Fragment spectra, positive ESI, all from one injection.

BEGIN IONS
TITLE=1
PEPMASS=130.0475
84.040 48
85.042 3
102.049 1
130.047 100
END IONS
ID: Composition C3H9NNaO3+; not identified further. This scan alone may not settle the call. RT 20 s.

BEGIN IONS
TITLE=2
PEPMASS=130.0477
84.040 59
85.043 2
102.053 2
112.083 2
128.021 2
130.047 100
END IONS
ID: Composition C3H9NNaO3+; not identified further. This scan alone may not settle the call. RT 20 s.
Peak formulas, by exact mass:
- 130.047: C3H9NNaO3+ (precursor)
- 84.040: C2H7NNaO+ (loss of CH2O2)

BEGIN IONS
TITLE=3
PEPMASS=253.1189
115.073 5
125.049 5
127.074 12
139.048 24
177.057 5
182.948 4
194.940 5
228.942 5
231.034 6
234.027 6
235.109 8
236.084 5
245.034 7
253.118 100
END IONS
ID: Ion formula probably C12H17N2O4+. This scan alone may not settle the call. RT 48 s.

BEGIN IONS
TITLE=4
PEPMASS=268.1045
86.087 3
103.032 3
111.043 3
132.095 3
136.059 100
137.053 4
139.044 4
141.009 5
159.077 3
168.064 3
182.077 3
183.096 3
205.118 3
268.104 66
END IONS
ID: [M+H]+ of C10H13N5O4; a weak lead is Adenosine, Nc1ncnc2c1ncn2C1OC(CO)C(O)C1O or something close to it. RT 23 s.
Peak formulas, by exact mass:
- 268.104: C10H14N5O4+ (precursor)
- 136.059: C4H10NO4+
Chance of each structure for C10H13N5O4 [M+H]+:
- Adenosine, Nc1ncnc2c1ncn2C1OC(CO)C(O)C1O, p=39%
- 5-[(6-aminopurin-9-yl)methyl]oxolane-2,3,4-triol, Nc1ncnc2c1ncn2CC1OC(O)C(O)C1O, p=6%
- something else, p=55%

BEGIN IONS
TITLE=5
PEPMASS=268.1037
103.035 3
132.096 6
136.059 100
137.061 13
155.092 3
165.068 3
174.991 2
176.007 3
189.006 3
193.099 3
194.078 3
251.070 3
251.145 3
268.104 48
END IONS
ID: Ion formula probably C10H14N5O4+. Class: Purine nucleosides. RT 25 s.
Peak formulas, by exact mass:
- 268.104: C10H14N5O4+ (precursor)
- 136.059: C4H10NO4+
Chance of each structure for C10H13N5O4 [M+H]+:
- Adenosine, Nc1ncnc2c1ncn2C1OC(CO)C(O)C1O, p=29%
- 2-(6-aminopurin-9-yl)-5-methoxyoxolane-3,4-diol, COC1OC(n2cnc3c(N)ncnc32)C(O)C1O, p=3%
- something else, p=68%

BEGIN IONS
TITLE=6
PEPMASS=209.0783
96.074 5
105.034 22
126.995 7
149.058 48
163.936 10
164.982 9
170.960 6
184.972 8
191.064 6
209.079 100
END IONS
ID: Ion formula probably C9H14NaO4+. RT 69 s.
Peak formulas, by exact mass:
- 209.079: C9H14NaO4+ (precursor)
- 105.034: C7H5O+

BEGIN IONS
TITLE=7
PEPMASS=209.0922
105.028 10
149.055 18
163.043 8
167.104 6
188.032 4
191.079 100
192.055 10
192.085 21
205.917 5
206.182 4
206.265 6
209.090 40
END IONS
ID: C10H13N2O3+; most likely C10H12N2O3 as [M+H]+. No structure assigned. This scan alone may not settle the call. RT 42 s.
Peak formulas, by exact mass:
- 209.090: C10H13N2O3+ (precursor)
- 191.079: C10H11N2O2+ (loss of H2O)
- 105.028: C2H5N2O3+
Chance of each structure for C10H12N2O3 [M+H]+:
- 2,3-dihydro-1,4-benzodioxin-6-ylmethylurea, NC(=O)NCc1ccc2c(c1)OCCO2, p=12%
- something else, p=88%

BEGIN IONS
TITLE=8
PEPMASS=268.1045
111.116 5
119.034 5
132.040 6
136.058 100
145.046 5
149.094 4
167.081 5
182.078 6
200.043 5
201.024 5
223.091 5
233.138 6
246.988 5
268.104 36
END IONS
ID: Ion formula probably C10H14N5O4+. RT 26 s.
Peak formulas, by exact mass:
- 268.104: C10H14N5O4+ (precursor)
- 167.081: C8H11N2O2+
- 132.040: C3H6N3O3+
Chance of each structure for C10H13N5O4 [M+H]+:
- Adenosine, Nc1ncnc2c1ncn2C1OC(CO)C(O)C1O, p=29%
- something else, p=71%

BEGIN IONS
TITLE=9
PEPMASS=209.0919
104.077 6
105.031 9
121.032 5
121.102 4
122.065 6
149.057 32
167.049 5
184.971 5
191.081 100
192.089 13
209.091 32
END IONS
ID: Ion formula probably C10H13N2O3+. RT 43 s.
Peak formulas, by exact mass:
- 209.091: C10H13N2O3+ (precursor)
- 191.081: C10H11N2O2+ (loss of H2O)
- 121.102: C9H13+ (loss of CN2O3)
- 105.031: C7H5O+

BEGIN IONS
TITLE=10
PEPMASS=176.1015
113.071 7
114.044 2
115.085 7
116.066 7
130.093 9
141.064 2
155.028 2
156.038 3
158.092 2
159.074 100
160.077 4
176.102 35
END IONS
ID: [M+H]+ of C6H13N3O3, probably Citrulline, NC(=O)NCCCC(N)C(=O)O. Class: Carboxylic acids and derivatives. This scan alone may not settle the call. RT 16 s.
Peak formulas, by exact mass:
- 176.102: C6H14N3O3+ (precursor)
- 159.074: C6H11N2O3+ (loss of NH3)
- 115.085: C5H11N2O+ (loss of CH3NO2)
- 113.071: C5H9N2O+ (loss of CH5NO2)
Chance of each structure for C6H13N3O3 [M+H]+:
- Citrulline, NC(=O)NCCCC(N)C(=O)O, p=84%
- something else, p=16%

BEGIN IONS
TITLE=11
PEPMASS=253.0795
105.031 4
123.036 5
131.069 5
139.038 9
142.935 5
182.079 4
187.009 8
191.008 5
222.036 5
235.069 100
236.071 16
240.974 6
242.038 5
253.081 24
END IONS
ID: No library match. Tentative formulas, best first: C11H13N2O5+, score 0.54. If right, neutral C11H12N2O5, [M+H]+. Under C11H13N2O5+: fragment formulas: 235.069 C11H11N2O4+, 182.079 C9H12NO3+, 139.038 C7H7O3+. Precursor loses H2O to 235.069. RT 35 s.

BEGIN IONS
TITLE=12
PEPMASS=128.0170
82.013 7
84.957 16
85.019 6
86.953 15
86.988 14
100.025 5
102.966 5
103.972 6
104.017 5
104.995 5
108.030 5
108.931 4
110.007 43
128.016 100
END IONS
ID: Composition C5H6NOS+; not identified further. This scan alone may not settle the call. RT 13 s.

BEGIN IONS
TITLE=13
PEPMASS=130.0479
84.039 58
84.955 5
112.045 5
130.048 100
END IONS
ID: Composition C3H9NNaO3+; not identified further. This scan alone may not settle the call. RT 18 s.

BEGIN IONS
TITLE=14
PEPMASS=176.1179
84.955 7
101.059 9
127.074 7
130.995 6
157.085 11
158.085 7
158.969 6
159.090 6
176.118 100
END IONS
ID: Ion formula probably C10H14N3+. RT 44 s.

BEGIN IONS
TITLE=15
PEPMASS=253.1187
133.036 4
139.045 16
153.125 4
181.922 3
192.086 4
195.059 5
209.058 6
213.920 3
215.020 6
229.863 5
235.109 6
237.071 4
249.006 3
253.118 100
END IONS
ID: Ion formula probably C12H17N2O4+. This scan alone may not settle the call. RT 49 s.

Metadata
Organism: Homo sapiens
MS platform: maXis
Run details: clinical group: healthy; material: skin
Title: DrugMetabolism
